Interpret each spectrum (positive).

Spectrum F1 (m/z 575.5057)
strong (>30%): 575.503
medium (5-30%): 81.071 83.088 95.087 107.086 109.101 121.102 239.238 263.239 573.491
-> The ion is C37H67O4+. Observed at 479 s.

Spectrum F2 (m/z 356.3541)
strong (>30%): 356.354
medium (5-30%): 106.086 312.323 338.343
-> Losses from the precursor: H2O to 338.343. Likely formula C22H45NO2 ([M+H]+, ion C22H46NO2+). Observed at 437 s.
Ranked candidates for C22H45NO2 [M+H]+: n-oleyldiethanolamine, CCCCCCCCC=CCCCCCCCCN(CCO)CCO, p=22% | 6-(hexadecylamino)hexanoic acid, CCCCCCCCCCCCCCCCNCCCCCC(=O)O, p=5% | something else, p=73%

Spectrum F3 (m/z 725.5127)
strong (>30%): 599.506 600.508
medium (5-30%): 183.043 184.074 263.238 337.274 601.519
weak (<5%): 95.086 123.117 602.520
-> Likely formula C41H73O8P ([M+H]+, ion C41H74O8P+). Observed at 504 s.
Ranked candidates for C41H73O8P [M+H]+: CCCCCC=CCC=CCCCCCCCC(=O)OCC(COP(=O)(O)OCC)OC(=O)CCCCCCCC=CCC=CCCCCC, p=30% | CCC=CCC=CCC=CCCCCCCCCCC(=O)OC(COC(=O)CCCCCCCC=CCCCCCC)COP(=O)(O)OCC, p=9% | something else, p=61%

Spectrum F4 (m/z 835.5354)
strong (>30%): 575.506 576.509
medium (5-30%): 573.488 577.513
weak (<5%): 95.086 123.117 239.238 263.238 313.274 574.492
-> Tentatively the lipid PI 34:2 (C43H79O13P, [M+H]+). Observed at 466 s.

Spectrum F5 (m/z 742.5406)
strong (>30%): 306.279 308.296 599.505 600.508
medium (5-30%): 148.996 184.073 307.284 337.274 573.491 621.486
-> Best ion formula, uncertain: C41H77NO8P+. Class: Glycerophospholipids. Observed at 493 s.

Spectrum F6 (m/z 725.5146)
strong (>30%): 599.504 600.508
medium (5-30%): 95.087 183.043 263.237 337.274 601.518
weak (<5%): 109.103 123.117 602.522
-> Likely formula C41H73O8P ([M+H]+, ion C41H74O8P+). Observed at 473 s.
Ranked candidates for C41H73O8P [M+H]+: CCCCCC=CCC=CCCCCCCCC(=O)OCC(COP(=O)(O)OCC)OC(=O)CCCCCCCC=CCC=CCCCCC, p=30% | CCC=CCC=CCC=CCCCCCCCCCC(=O)OC(COC(=O)CCCCCCCC=CCCCCCC)COP(=O)(O)OCC, p=9% | something else, p=61%

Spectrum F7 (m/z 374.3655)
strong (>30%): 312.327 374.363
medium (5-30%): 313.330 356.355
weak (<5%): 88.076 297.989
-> Losses from the precursor: H2O to 356.355. [M+H]+ of C22H47NO3; a weak lead is 2-[hexadecyl-[2-(2-hydroxyethoxy)ethyl]amino]ethanol, CCCCCCCCCCCCCCCCN(CCO)CCOCCO or something close to it. Class: Organonitrogen compounds. Observed at 428 s.
Ranked candidates for C22H47NO3 [M+H]+: 2-[hexadecyl-[2-(2-hydroxyethoxy)ethyl]amino]ethanol, CCCCCCCCCCCCCCCCN(CCO)CCOCCO, p=42% | something else, p=58%

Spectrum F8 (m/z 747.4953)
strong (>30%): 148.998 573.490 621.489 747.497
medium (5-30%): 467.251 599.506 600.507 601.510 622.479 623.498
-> [M+Na]+ of C41H73O8P; probably CCCCCC=CCC=CCCCCCCCC(=O)OCC(COP(=O)(O)OCC)OC(=O)CCCCCCCC=CCC=CCCCCC or a near isomer. Class: Glycerophospholipids. Observed at 451 s.
Ranked candidates for C41H73O8P [M+Na]+: CCCCCC=CCC=CCCCCCCCC(=O)OCC(COP(=O)(O)OCC)OC(=O)CCCCCCCC=CCC=CCCCCC, p=17% | CCCCCC=CCC=CCC=CCC=CCCCC(=O)OC(COC(=O)CCCCCCCCCCCCCCC)COP(=O)(O)OCC, p=12% | CCC=CCC=CCC=CCC=CCCC(=O)OC(COC(=O)CCCCCCCCCCCCCCCCCCC)COP(=O)(O)OCC, p=6% | something else, p=65%

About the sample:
Source given for the study: food metagenome
MS platform: maXis
Study design: Untargeted metabolomics survey of many fruits, vegetables and herbs as part of the Global FoodOmics project. Each food item is extracted with ethanol and profiled by LC-MS/MS, with solvent blanks between samples.
Preparation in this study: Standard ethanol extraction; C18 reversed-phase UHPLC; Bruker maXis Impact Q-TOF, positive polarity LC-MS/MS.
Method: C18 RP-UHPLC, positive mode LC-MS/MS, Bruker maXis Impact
Material: small red bell pepper with peel
Extract: ethanol
Study: GFOP - Food - Plate2 fruit vegetable
